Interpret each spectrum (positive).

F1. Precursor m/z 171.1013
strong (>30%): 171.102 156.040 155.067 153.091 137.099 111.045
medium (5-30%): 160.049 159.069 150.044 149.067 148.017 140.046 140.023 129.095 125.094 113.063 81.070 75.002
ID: The ion is C9H15O3+. Some main peaks are unassigned, so the spectrum may be mixed. It comes off at 1.1 min.

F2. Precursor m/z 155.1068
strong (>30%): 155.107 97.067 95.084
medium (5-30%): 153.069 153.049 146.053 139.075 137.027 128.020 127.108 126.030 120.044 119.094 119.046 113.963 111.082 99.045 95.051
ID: The ion is C9H15O2+. Some main peaks are unassigned, so the spectrum may be mixed. It comes off at 1.1 min.

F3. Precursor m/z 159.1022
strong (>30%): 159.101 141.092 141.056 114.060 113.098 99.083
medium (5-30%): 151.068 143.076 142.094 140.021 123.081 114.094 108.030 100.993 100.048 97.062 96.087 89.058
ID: The ion is C8H15O3+. Some main peaks are unassigned, so the spectrum may be mixed. It comes off at 0.9 min.

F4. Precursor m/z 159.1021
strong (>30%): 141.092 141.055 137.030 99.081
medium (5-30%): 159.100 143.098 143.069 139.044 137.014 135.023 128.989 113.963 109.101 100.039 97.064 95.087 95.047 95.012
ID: The ion is C8H15O3+. It comes off at 1.0 min.

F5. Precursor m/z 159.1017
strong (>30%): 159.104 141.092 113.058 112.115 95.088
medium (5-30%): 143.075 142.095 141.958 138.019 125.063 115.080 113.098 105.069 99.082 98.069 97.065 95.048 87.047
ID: The ion is C8H15O3+. Some main peaks are unassigned, so the spectrum may be mixed. It comes off at 1.0 min.

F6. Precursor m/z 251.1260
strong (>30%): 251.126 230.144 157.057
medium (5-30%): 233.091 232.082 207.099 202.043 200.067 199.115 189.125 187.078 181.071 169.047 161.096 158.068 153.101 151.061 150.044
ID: Best ion formula, uncertain: C12H20NaO4+. This scan alone may not settle the call. It comes off at 1.0 min.

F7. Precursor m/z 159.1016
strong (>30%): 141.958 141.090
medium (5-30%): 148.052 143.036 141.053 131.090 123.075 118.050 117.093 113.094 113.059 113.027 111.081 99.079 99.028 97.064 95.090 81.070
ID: Ion C8H15O3+, likely [M+H]+ of C8H14O3; structure open. Some main peaks are unassigned, so the spectrum may be mixed. It comes off at 1.0 min.

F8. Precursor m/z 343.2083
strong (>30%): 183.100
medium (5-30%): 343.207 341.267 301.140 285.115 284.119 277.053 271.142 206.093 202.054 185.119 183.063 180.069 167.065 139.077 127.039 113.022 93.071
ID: Best ion formula, uncertain: C16H32NaO6+. This scan alone may not settle the call. It comes off at 1.1 min.
Annotated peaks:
113.022: C5H5O3+
127.039: C6H7O3+
183.063: C7H12NaO4+
183.100: C8H16NaO3+
343.207: precursor

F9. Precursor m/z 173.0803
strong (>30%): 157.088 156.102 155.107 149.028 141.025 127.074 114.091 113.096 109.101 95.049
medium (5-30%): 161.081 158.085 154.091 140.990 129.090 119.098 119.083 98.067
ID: Best ion formula, uncertain: C8H13O4+. This scan alone may not settle the call. Some main peaks are unassigned, so the spectrum may be mixed. It comes off at 1.0 min.

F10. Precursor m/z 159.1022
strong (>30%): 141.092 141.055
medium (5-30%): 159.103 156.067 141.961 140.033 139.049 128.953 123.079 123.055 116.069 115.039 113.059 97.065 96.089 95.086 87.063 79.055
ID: The ion is C8H15O3+. It comes off at 1.0 min.

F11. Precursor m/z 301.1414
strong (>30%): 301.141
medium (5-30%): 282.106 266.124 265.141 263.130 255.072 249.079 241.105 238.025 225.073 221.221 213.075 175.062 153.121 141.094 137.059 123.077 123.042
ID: Best ion formula, uncertain: C16H22NaO4+. Some main peaks are unassigned, so the spectrum may be mixed. It comes off at 1.0 min.

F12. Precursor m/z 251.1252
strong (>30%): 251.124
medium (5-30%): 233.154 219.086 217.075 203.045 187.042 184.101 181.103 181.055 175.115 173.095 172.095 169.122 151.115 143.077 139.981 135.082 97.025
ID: Best ion formula, uncertain: C12H20NaO4+. Some main peaks are unassigned, so the spectrum may be mixed. It comes off at 1.0 min.

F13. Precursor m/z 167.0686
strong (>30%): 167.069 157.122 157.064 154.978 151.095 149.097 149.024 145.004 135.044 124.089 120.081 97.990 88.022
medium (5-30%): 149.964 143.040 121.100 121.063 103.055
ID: Mass differences fit CH2O2 to 121.063. It comes off at 0.9 min.

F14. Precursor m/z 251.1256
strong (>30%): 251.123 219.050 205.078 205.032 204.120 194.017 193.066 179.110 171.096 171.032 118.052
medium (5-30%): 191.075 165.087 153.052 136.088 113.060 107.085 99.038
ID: Best ion formula, uncertain: C12H20NaO4+. This scan alone may not settle the call. Some main peaks are unassigned, so the spectrum may be mixed. It comes off at 1.0 min.

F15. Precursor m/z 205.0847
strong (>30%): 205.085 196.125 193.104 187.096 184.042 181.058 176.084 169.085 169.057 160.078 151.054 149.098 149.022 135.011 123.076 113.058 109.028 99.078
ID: Best ion formula, uncertain: C12H13O3+. This spectrum alone may not be enough to confirm it. Some main peaks are unassigned, so the spectrum may be mixed. It comes off at 1.1 min.

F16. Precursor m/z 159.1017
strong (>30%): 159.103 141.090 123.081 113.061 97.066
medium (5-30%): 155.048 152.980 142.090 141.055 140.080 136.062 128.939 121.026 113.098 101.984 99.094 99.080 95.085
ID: Ion C8H15O3+, likely [M+H]+ of C8H14O3; structure open. It comes off at 0.9 min.

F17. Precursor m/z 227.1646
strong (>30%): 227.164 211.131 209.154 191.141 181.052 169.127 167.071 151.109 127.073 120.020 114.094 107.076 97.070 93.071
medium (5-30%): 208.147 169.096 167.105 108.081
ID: Best ion formula, uncertain: C13H23O3+. Some main peaks are unassigned, so the spectrum may be mixed. It comes off at 1.1 min.

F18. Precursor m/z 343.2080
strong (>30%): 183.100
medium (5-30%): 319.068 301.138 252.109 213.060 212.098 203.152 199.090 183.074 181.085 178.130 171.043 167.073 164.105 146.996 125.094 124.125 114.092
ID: Best ion formula, uncertain: C16H32NaO6+. This scan alone may not settle the call. It comes off at 1.1 min.
Annotated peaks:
125.094: C6H14NaO+
181.085: C10H13O3+
183.100: C8H16NaO3+

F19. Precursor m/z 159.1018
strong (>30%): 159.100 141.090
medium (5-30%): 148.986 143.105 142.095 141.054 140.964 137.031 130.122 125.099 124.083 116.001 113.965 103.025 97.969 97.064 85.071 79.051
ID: The ion is C8H15O3+. Some main peaks are unassigned, so the spectrum may be mixed. It comes off at 1.1 min.

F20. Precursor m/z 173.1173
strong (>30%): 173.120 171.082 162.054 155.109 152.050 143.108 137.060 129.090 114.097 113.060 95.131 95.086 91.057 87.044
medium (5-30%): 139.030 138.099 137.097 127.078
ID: Ion C9H17O3+, likely [M+H]+ of C9H16O3; structure open. Some main peaks are unassigned, so the spectrum may be mixed. It comes off at 1.0 min.

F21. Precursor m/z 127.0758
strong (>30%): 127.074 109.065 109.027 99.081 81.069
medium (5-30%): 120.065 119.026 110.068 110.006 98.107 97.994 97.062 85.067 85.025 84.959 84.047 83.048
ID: The ion is C7H11O2+. It comes off at 0.9 min.

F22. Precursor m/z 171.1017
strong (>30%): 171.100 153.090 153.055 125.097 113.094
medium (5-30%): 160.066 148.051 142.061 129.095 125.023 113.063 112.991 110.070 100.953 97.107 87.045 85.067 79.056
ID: Mass differences fit H2O to 153.090, CH2O2 to 125.097. Fragments with one fitting formula: 125.097 C8H13O+. It comes off at 1.1 min.

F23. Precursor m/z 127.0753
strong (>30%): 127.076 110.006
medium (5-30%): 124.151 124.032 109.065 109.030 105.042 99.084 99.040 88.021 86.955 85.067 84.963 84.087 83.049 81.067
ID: Ion C7H11O2+, likely [M+H]+ of C7H10O2; structure open. It comes off at 1.0 min.

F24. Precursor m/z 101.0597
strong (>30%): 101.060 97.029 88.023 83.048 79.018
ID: Best ion formula, uncertain: C5H9O2+. Another ion of the same compound would help confirm this. It comes off at 1.0 min.

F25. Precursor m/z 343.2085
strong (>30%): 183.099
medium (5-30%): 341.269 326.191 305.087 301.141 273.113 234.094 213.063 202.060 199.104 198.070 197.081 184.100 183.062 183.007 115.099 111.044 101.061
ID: Best ion formula, uncertain: C16H32NaO6+. This scan alone may not settle the call. It comes off at 1.1 min.
Annotated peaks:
101.061: C5H9O2+
111.044: C6H7O2+
183.062: C7H12NaO4+
183.099: C8H16NaO3+

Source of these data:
Listed for the study as a whole: Homo sapiens, environmental samples
Instrument: maXis
Preparation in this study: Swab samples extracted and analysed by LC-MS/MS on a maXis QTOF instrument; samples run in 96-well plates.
Sample metadata: material: house floor surface
Study: Amazon skin and environmental samples
Keywords: Amazon, skin, environment
MassIVE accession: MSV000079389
